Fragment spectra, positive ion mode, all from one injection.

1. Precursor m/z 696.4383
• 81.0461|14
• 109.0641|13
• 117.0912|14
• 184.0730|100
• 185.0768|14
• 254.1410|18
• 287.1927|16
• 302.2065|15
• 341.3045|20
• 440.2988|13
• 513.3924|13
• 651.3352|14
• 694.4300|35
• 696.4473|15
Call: Low-mass fragments fit 117.0912 C6H13O2+. Observed at 445 s.

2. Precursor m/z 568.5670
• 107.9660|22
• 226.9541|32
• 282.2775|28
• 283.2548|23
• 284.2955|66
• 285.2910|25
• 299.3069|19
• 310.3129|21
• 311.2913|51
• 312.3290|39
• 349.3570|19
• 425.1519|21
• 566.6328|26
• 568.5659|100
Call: Ion formula probably C36H74NO3+. Much of the strong signal is not assigned to this ion. Observed at 763 s.

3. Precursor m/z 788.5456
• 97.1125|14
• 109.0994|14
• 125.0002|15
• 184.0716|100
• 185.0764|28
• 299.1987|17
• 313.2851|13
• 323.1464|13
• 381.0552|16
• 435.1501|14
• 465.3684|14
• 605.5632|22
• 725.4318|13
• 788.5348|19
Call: Ion formula probably C42H79NO10P+. A better scan would help confirm this. Observed at 505 s.

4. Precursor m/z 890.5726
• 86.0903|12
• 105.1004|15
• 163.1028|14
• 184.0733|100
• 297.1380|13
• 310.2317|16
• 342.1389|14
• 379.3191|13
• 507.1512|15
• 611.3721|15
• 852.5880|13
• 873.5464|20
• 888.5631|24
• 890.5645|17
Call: Ion formula probably C46H85NO13P+. Another ion of the same compound would help confirm this. Estimated probability 0.50. Observed at 502 s.
Peak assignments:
379.3191 C24H43O3+
507.1512 C20H30NO12P+•
611.3721 C33H56O8P+
873.5464 C46H82O13P+

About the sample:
Sample origin: Mus musculus
Acquired on: maXis
Sample metadata: genotype: specific pathogen free; sex: female; method: extraction ethanol-water (9:1); C18 positive ESI; extract: ethanol-water (9:1); health: healthy
Data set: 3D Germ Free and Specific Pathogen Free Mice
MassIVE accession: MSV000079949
